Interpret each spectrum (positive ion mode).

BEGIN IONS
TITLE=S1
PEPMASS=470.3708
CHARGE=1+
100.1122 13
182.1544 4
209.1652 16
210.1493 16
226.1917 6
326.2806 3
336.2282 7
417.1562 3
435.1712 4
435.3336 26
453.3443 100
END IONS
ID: [M+NH4]+ of C24H44N4O4; best candidate, uncertain: O=C1CCCCC(=O)NCCCCCCNC(=O)CCCCC(=O)NCCCCCCN1. Elutes at 280 s.
Possible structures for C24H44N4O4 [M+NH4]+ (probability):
  O=C1CCCCC(=O)NCCCCCCNC(=O)CCCCC(=O)NCCCCCCN1 67%
  other 33%
Annotated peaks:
  453.3443 C24H45N4O4+ (NH3 lost)
  435.3336 C24H43N4O3+ (H2O + NH3 lost)
  226.1917 C12H24N3O+
  210.1493 C12H20NO2+
  209.1652 C12H21N2O+
  182.1544 C11H20NO+
  100.1122 C6H14N+

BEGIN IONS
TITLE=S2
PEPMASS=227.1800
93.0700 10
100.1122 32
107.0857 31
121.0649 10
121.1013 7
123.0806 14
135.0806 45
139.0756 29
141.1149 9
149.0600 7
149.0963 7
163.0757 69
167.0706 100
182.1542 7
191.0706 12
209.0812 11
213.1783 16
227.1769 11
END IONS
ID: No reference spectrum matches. Formula: undetermined. Fragments with one fitting formula: 121.1013 C9H13+, 107.0857 C8H11+, 93.0700 C7H9+. Elutes at 281 s.

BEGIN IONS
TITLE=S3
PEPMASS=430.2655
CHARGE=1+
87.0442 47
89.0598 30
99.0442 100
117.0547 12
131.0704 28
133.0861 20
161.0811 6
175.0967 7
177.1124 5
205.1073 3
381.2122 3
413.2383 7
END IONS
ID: Tentatively COC(=O)CCOCCOCCOCCOCCOCCOCCOCCO or a related isomer (C18H36O10, [M+NH4]+). Elutes at 281 s.
Possible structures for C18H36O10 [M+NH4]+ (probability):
  COC(=O)CCOCCOCCOCCOCCOCCOCCOCCO 27%
  other 73%
Annotated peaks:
  413.2383 C18H37O10+ (NH3 lost)
  177.1124 C8H17O4+
  175.0967 C8H15O4+
  161.0811 C7H13O4+
  133.0861 C6H13O3+
  131.0704 C6H11O3+
  117.0547 C5H9O3+
  99.0442 C5H7O2+
  89.0598 C4H9O2+
  87.0442 C4H7O2+

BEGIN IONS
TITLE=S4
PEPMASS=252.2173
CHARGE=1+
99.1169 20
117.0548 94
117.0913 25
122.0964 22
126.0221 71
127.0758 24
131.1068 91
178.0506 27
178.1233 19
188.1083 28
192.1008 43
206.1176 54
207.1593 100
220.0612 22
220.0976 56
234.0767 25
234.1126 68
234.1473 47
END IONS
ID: Best ion formula, uncertain: C12H30NO4+. A better scan would help confirm this. Elutes at 281 s.

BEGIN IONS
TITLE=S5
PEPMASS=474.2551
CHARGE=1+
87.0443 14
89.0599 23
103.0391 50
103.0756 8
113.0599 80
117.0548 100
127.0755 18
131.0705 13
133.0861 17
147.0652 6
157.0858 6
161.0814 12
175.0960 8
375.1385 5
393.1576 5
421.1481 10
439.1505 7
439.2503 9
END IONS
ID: Tentatively COC(=O)COCCOCCOCCOCCOCCOCCOCCOCC(=O)O or a related isomer (C19H36O12, [M+NH4]+). Elutes at 282 s.
Possible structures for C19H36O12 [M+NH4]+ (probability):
  COC(=O)COCCOCCOCCOCCOCCOCCOCCOCC(=O)O 21%
  other 79%
Annotated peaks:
  175.0960 C8H15O4+
  161.0814 C7H13O4+
  157.0858 C8H13O3+
  147.0652 C6H11O4+
  133.0861 C6H13O3+
  131.0705 C6H11O3+
  127.0755 C7H11O2+
  117.0548 C5H9O3+
  113.0599 C6H9O2+
  103.0756 C5H11O2+
  103.0391 C4H7O3+
  89.0599 C4H9O2+
  87.0443 C4H7O2+

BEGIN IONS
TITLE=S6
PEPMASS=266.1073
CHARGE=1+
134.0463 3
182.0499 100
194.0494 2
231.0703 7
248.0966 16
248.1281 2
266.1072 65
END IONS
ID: Likely CSc1nc(NCC=C(C)CO)c2[nH]cnc2n1 (C11H15N5OS, [M+H]+). Elutes at 282 s.
Possible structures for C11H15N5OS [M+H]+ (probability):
  CSc1nc(NCC=C(C)CO)c2[nH]cnc2n1 80%
  other 20%
Annotated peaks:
  266.1072 C11H16N5OS+ precursor
  248.0966 C11H14N5S+ (H2O lost)
  231.0703 C11H11N4S+ (H2O + NH3 lost)
  182.0499 C6H8N5S+ (C5H8O lost)

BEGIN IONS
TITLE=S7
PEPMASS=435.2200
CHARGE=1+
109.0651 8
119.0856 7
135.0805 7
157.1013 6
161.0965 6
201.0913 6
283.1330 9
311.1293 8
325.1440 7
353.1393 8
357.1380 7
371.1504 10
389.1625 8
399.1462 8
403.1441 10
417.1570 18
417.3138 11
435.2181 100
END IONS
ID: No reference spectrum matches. Formula: undetermined. Fragments with one fitting formula: 157.1013 C12H13+, 135.0805 C9H11O+, 119.0856 C9H11+, 109.0651 C7H9O+. Elutes at 283 s.

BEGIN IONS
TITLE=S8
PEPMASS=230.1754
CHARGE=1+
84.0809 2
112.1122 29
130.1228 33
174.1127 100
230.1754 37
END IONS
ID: Likely Icaridin, CCC(C)OC(=O)N1CCCCC1CCO (C12H23NO3, [M+H]+). Likely class: Piperidines. Elutes at 284 s.
Possible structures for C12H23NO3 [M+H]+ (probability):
  Icaridin, CCC(C)OC(=O)N1CCCCC1CCO 81%
  other 19%
Annotated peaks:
  230.1754 C12H24NO3+ precursor
  174.1127 C8H16NO3+ (C4H8 lost)
  130.1228 C7H16NO+
  112.1122 C7H14N+

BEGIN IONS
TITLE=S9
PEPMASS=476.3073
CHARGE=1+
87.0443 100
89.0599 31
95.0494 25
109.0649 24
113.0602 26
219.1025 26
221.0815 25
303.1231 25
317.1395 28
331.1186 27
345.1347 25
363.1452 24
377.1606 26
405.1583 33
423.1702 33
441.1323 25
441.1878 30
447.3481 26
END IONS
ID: Likely decaethylene glycol, OCCOCCOCCOCCOCCOCCOCCOCCOCCOCCO or a close isomer (C20H42O11, [M+NH4]+). Some main peaks are unassigned, so the spectrum may be mixed. Elutes at 287 s.

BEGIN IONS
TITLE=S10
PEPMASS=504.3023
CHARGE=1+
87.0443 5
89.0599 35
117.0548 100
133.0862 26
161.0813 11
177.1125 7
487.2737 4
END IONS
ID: Likely COC(=O)COCCOCCOCCOCCOCCOCCOCCOCCOCCO (C21H42O12, [M+NH4]+). Elutes at 287 s.
Possible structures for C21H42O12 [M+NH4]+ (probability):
  COC(=O)COCCOCCOCCOCCOCCOCCOCCOCCOCCO 78%
  other 22%
Annotated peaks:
  177.1125 C8H17O4+
  161.0813 C7H13O4+
  133.0862 C6H13O3+
  117.0548 C5H9O3+
  89.0599 C4H9O2+
  87.0443 C4H7O2+

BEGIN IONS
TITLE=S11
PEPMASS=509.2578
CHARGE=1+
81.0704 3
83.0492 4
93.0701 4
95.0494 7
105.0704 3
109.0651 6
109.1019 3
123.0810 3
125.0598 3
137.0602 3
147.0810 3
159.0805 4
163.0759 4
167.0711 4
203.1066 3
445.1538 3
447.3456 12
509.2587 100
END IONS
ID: The ion is C21H42NaO12+. This ion alone may not settle the call. Elutes at 288 s.
Annotated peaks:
  509.2587 C21H42NaO12+ precursor
  203.1066 C13H15O2+
  167.0711 C9H11O3+
  163.0759 C10H11O2+
  159.0805 C11H11O+
  147.0810 C10H11O+
  137.0602 C8H9O2+
  125.0598 C7H9O2+
  123.0810 C8H11O+
  109.1019 C8H13+
  109.0651 C7H9O+
  105.0704 C8H9+
  95.0494 C6H7O+
  93.0701 C7H9+
  83.0492 C5H7O+
  81.0704 C6H9+

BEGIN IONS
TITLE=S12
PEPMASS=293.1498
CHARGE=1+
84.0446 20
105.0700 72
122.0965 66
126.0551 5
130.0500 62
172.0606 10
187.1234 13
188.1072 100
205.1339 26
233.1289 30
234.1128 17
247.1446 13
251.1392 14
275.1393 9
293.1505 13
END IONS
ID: Likely 2-acetamido-5-oxo-5-(2-phenylethylamino)pentanoic acid, CC(=O)NC(CCC(=O)NCCc1ccccc1)C(=O)O (C15H20N2O4, [M+H]+). Elutes at 288 s.
Possible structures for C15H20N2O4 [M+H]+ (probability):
  2-acetamido-5-oxo-5-(2-phenylethylamino)pentanoic acid, CC(=O)NC(CCC(=O)NCCc1ccccc1)C(=O)O 70%
  other 30%
Annotated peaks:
  293.1505 C15H21N2O4+ precursor
  275.1393 C15H19N2O3+ (H2O lost)
  251.1392 C13H19N2O3+ (C2H2O lost)
  247.1446 C14H19N2O2+ (CH2O2 lost)
  234.1128 C13H16NO3+ (C2H5NO lost)
  233.1289 C13H17N2O2+ (C2H4O2 lost)
  205.1339 C12H17N2O+ (C3H4O3 lost)
  188.1072 C12H14NO+
  187.1234 C12H15N2+
  172.0606 C7H10NO4+
  130.0500 C5H8NO3+
  126.0551 C6H8NO2+
  122.0965 C8H12N+
  105.0700 C8H9+
  84.0446 C4H6NO+

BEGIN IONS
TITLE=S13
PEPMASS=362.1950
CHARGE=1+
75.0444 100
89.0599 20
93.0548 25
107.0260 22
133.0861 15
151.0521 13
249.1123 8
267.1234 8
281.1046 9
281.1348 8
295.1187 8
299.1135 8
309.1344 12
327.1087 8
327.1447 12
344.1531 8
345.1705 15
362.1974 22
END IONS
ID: Best ion formula, uncertain: C20H28NO5+. Elutes at 289 s.
Annotated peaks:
  362.1974 C20H28NO5+ precursor
  345.1705 C20H25O5+ (NH3 lost)
  267.1234 C14H19O5+ (C6H9N lost)
  249.1123 C14H17O4+
  93.0548 C3H9O3+
  75.0444 C3H7O2+

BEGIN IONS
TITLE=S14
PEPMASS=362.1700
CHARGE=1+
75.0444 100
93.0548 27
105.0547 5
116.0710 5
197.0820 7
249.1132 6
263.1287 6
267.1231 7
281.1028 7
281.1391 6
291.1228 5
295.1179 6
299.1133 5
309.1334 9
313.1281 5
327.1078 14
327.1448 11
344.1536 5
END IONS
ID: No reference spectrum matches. Formula: undetermined. Fragments with one fitting formula: 116.0710 C5H10NO2+, 105.0547 C4H9O3+, 93.0548 C3H9O3+, 75.0444 C3H7O2+. Elutes at 290 s.

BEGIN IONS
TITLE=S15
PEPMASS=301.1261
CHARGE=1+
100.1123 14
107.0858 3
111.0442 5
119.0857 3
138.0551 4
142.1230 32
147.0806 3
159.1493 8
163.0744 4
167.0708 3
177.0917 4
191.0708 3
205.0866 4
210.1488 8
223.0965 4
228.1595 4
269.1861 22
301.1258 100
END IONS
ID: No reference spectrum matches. Formula: undetermined. Fragments with one fitting formula: 142.1230 C8H16NO+, 138.0551 C7H8NO2+, 119.0857 C9H11+, 111.0442 C6H7O2+, 107.0858 C8H11+, 100.1123 C6H14N+. Elutes at 291 s.

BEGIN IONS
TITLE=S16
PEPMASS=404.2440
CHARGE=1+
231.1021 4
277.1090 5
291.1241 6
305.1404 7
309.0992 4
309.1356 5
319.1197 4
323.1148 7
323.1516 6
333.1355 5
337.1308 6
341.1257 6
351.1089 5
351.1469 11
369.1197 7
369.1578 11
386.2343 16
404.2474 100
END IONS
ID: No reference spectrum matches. Formula: undetermined. Neutral losses: H2O to 386.2343. Elutes at 291 s.

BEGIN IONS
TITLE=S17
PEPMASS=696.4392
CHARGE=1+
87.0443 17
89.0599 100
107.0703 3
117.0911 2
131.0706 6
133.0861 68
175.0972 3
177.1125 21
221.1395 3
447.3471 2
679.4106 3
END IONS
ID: Likely HO-PEG15-OH, OCCOCCOCCOCCOCCOCCOCCOCCOCCOCCOCCOCCOCCOCCOCCO (C30H62O16, [M+NH4]+). Elutes at 293 s.
Possible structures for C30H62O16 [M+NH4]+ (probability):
  HO-PEG15-OH, OCCOCCOCCOCCOCCOCCOCCOCCOCCOCCOCCOCCOCCOCCOCCO 89%
  other 11%
Annotated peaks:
  177.1125 C8H17O4+
  133.0861 C6H13O3+
  131.0706 C6H11O3+
  89.0599 C4H9O2+
  87.0443 C4H7O2+

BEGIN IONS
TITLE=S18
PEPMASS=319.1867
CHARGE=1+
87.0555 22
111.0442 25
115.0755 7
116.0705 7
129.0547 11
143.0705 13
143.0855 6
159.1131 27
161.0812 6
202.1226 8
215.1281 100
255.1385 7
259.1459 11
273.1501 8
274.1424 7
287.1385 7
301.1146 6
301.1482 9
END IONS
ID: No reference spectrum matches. Formula candidates: C14H27N2O6+ (score 0.37, explains 72%). Fragments with one fitting formula: 161.0812 C7H13O4+, 159.1131 C7H15N2O2+, 143.0705 C7H11O3+, 129.0547 C6H9O3+, 116.0705 C5H10NO2+, 115.0755 C6H11O2+, 111.0442 C6H7O2+, 87.0555 C3H7N2O+. Elutes at 294 s.

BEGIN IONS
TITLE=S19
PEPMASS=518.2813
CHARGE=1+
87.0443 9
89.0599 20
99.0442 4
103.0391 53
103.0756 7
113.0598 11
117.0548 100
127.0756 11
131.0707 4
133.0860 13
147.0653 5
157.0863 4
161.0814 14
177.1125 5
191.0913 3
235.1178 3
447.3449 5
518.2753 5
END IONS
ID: [M+NH4]+ of C21H40O13; best candidate, uncertain: COC(=O)COCCOCCOCCOCCOCCOCCOCCOCCOCC(=O)O. Elutes at 294 s.
Possible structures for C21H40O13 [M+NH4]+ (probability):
  COC(=O)COCCOCCOCCOCCOCCOCCOCCOCCOCC(=O)O 65%
  other 35%
Annotated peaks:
  177.1125 C8H17O4+
  161.0814 C7H13O4+
  157.0863 C8H13O3+
  147.0653 C6H11O4+
  133.0860 C6H13O3+
  131.0707 C6H11O3+
  127.0756 C7H11O2+
  117.0548 C5H9O3+
  113.0598 C6H9O2+
  103.0756 C5H11O2+
  103.0391 C4H7O3+
  89.0599 C4H9O2+
  87.0443 C4H7O2+

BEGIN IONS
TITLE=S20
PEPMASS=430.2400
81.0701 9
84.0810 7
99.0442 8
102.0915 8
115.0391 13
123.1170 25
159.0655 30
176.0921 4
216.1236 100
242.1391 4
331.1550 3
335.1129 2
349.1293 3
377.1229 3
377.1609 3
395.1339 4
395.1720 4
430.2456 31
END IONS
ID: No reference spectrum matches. Formula: undetermined. Fragments with one fitting formula: 159.0655 C7H11O4+, 123.1170 C9H15+, 115.0391 C5H7O3+, 102.0915 C5H12NO+, 99.0442 C5H7O2+, 84.0810 C5H10N+, 81.0701 C6H9+. Elutes at 295 s.

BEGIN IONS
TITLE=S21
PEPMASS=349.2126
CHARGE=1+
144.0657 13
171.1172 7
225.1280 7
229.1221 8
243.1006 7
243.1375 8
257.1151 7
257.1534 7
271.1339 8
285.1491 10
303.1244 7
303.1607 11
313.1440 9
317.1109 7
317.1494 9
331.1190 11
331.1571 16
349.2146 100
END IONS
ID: Reads as calcium adduct ion (CaC13H33N4O4+). Elutes at 296 s.

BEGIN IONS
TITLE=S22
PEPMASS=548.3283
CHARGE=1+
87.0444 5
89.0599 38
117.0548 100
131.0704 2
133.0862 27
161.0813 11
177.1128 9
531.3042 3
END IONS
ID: Likely COC(=O)COCCOCCOCCOCCOCCOCCOCCOCCOCCOCCO (C23H46O13, [M+NH4]+). Likely class: Carboxylic acids and derivatives. Elutes at 298 s.
Possible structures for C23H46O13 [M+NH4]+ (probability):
  COC(=O)COCCOCCOCCOCCOCCOCCOCCOCCOCCOCCO 73%
  O=C(O)CCOCCOCCOCCOCCOCCOCCOCCOCCOCCOCCO 4%
  other 23%
Annotated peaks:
  177.1128 C8H17O4+
  161.0813 C7H13O4+
  133.0862 C6H13O3+
  117.0548 C5H9O3+
  89.0599 C4H9O2+
  87.0444 C4H7O2+

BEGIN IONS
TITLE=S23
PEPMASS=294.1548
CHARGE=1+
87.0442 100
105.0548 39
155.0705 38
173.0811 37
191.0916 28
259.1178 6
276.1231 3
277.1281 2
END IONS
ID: [M+NH4]+ of C12H20O7; best candidate, uncertain: 3R-[3R-(3R-Hydroxybutyryloxy)-butyryloxy)buteric acid, CC(O)CC(=O)OC(C)CC(=O)OC(C)CC(=O)O. Elutes at 298 s.
Possible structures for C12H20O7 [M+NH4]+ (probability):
  3R-[3R-(3R-Hydroxybutyryloxy)-butyryloxy)buteric acid, CC(O)CC(=O)OC(C)CC(=O)OC(C)CC(=O)O 70%
  other 30%
Annotated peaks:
  259.1178 C12H19O6+ (H2O + NH3 lost)
  191.0916 C8H15O5+
  173.0811 C8H13O4+
  155.0705 C8H11O3+
  105.0548 C4H9O3+
  87.0442 C4H7O2+

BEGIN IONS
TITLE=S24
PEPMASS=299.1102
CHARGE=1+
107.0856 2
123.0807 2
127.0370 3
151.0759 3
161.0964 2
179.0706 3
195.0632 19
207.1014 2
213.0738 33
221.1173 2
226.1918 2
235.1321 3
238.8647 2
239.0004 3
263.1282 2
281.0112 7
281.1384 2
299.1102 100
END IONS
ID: Tentatively 3R-[3R-(3R-Hydroxybutyryloxy)-butyryloxy)buteric acid, CC(O)CC(=O)OC(C)CC(=O)OC(C)CC(=O)O or a related isomer (C12H20O7, [M+Na]+). Elutes at 299 s.
Possible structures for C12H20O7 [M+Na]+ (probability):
  3R-[3R-(3R-Hydroxybutyryloxy)-butyryloxy)buteric acid, CC(O)CC(=O)OC(C)CC(=O)OC(C)CC(=O)O 22%
  other 78%
Annotated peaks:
  299.1102 C12H20NaO7+ precursor
  213.0738 C8H14NaO5+ (C4H6O2 lost)
  207.1014 C12H15O3+ (H5NaO4 lost)
  195.0632 C8H12NaO4+
  179.0706 C10H11O3+
  161.0964 C11H13O+
  151.0759 C9H11O2+
  127.0370 C4H8NaO3+
  123.0807 C8H11O+
  107.0856 C8H11+

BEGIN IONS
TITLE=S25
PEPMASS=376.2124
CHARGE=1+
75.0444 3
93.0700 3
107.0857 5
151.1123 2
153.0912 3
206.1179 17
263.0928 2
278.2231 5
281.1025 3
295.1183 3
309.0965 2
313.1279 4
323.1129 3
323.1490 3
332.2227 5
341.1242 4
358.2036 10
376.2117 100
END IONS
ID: Ion C21H30NO5+, likely [M+H]+ of C21H29NO5; structure open. Elutes at 300 s.
Annotated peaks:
  376.2117 C21H30NO5+ precursor
  332.2227 C20H30NO3+ (CO2 lost)
  263.0928 C14H15O5+
  206.1179 C12H16NO2+
  153.0912 C9H13O2+
  151.1123 C10H15O+
  107.0857 C8H11+
  93.0700 C7H9+
  75.0444 C3H7O2+

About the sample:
Source given for the study: environmental samples
MS platform: Q Exactive
Sample: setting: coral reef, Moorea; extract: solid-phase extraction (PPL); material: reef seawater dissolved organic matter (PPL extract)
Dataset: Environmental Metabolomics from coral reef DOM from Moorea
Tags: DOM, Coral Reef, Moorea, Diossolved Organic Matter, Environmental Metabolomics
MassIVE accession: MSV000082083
